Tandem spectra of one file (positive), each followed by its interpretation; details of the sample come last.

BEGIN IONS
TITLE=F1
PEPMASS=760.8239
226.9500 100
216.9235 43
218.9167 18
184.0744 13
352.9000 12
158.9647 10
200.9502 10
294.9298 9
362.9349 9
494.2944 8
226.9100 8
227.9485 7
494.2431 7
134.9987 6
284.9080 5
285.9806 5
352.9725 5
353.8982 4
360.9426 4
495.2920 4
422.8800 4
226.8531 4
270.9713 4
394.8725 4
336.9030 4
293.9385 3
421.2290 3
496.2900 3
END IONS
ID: Likely salt cluster ion: C10H10O20ClNa12+. Estimated probability 0.53. It comes off at 10.3 min.

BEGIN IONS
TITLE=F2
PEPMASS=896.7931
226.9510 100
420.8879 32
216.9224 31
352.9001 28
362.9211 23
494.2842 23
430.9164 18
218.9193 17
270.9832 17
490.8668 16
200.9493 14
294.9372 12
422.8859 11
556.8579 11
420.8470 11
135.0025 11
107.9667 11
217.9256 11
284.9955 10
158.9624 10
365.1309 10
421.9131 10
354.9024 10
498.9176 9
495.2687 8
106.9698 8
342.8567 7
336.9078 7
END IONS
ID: Likely salt cluster ion: C12H12O24ClNa14+. Estimated probability 0.59. It comes off at 10.2 min.

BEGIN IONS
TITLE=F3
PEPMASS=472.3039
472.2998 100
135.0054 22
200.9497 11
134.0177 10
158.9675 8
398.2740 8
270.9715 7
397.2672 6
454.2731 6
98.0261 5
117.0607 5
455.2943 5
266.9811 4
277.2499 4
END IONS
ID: The ion is C26H43NNaO5+. This scan alone may not settle the call. It comes off at 10.4 min.

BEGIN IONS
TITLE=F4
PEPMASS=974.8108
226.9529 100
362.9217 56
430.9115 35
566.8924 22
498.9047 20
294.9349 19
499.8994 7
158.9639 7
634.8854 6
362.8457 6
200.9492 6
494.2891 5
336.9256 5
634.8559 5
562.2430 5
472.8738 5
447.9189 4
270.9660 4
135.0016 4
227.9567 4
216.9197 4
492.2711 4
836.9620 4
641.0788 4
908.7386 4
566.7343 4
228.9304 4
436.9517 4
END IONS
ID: Likely salt cluster ion: C14H14O28Na15+. Estimated probability 0.65. It comes off at 10.2 min.

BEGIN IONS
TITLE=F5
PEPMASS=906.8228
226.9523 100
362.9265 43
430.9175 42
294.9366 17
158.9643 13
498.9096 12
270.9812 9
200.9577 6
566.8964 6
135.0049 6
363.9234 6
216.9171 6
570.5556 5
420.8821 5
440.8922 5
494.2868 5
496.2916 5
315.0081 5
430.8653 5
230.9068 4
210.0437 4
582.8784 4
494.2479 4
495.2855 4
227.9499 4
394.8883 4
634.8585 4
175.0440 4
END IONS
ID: Likely salt cluster ion: C13H13O26Na14+. Estimated probability 0.90. It comes off at 10.0 min.

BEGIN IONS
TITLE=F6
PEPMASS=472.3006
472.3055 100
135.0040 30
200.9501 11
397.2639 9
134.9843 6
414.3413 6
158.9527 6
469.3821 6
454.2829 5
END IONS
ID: The ion is C26H43NNaO5+. This scan alone may not settle the call. It comes off at 9.9 min.

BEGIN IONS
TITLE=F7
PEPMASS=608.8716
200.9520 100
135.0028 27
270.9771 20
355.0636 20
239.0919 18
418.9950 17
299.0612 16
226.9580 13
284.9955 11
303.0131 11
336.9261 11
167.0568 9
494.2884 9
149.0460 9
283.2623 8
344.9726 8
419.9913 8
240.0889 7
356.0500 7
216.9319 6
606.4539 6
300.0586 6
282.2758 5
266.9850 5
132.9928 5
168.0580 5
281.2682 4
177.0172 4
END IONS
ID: Reads as inorganic or metal-containing ion. This scan alone may not settle the call. Estimated probability 0.66. It comes off at 9.8 min.

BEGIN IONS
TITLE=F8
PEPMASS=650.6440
264.2682 100 C18H34N+
265.2699 16
282.2745 14
252.2664 12
283.2819 3
158.9643 3
633.6293 3
368.3742 2
END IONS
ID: Tentatively the lipid Cer 42:1;O2 (C42H83NO3, [M+H]+). This scan alone may not settle the call. Estimated probability 0.67. It comes off at 9.6 min.

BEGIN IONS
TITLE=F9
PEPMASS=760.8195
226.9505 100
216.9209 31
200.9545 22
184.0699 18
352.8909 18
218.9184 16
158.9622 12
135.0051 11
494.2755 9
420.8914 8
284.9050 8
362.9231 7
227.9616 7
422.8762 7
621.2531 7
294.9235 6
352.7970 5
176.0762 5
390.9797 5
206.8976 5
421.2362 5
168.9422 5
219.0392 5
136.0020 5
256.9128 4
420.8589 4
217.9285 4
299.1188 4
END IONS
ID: Likely salt cluster ion: C10H10O20ClNa12+. Estimated probability 0.53. It comes off at 9.7 min.

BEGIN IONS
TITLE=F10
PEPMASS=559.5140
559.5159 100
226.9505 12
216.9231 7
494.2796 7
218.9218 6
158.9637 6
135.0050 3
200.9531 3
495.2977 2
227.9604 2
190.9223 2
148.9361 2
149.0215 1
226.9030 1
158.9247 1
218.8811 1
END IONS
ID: Reads as inorganic or metal-containing ion. This scan alone may not settle the call. Estimated probability 0.75. It comes off at 9.8 min.

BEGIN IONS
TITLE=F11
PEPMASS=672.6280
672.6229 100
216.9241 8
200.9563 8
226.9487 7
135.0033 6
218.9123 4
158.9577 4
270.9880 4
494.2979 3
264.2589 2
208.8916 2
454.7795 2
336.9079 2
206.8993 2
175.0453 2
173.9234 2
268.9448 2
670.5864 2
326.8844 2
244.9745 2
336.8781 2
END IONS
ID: Reads as inorganic or metal-containing ion. This scan alone may not settle the call. Estimated probability 0.77. It comes off at 9.5 min.

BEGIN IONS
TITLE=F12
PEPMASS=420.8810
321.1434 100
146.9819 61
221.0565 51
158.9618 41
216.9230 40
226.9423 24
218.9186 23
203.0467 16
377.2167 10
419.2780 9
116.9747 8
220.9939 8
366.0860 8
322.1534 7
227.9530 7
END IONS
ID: Reads as inorganic or metal-containing ion. This scan alone may not settle the call. Estimated probability 0.78. It comes off at 9.8 min.

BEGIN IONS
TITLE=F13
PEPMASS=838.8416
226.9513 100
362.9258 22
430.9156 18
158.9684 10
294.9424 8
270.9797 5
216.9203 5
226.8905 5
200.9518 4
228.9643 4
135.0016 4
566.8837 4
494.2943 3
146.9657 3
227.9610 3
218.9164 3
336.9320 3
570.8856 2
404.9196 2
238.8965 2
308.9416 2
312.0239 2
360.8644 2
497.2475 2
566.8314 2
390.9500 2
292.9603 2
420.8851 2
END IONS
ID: Likely salt cluster ion: C12H8O20F6Na11+. Estimated probability 0.89. It comes off at 10.0 min.

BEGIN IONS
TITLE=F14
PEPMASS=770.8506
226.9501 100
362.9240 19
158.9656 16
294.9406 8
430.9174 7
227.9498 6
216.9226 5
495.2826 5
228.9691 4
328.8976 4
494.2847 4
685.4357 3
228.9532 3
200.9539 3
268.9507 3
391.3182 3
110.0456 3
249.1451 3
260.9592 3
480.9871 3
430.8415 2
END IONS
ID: Likely salt cluster ion: C11H7O18F6Na10+. This scan alone may not settle the call. Estimated probability 0.88. It comes off at 9.9 min.

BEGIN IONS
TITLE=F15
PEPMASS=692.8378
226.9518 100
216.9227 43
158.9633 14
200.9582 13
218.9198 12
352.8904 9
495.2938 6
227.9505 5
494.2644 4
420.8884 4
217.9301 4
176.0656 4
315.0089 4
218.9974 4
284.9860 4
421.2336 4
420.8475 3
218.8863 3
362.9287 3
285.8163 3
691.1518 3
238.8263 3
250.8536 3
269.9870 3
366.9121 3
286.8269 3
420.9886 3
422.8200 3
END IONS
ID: Reads as inorganic or metal-containing ion. Estimated probability 0.80. It comes off at 9.9 min.

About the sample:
Source given for the study: animalia
Acquired on: maXis
Preparation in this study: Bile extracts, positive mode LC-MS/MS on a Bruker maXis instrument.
Material: bile
Method: positive mode LC-MS/MS, maXis
Dataset: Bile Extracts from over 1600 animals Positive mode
Keywords: Bile Acids, Animals, Bile Salts
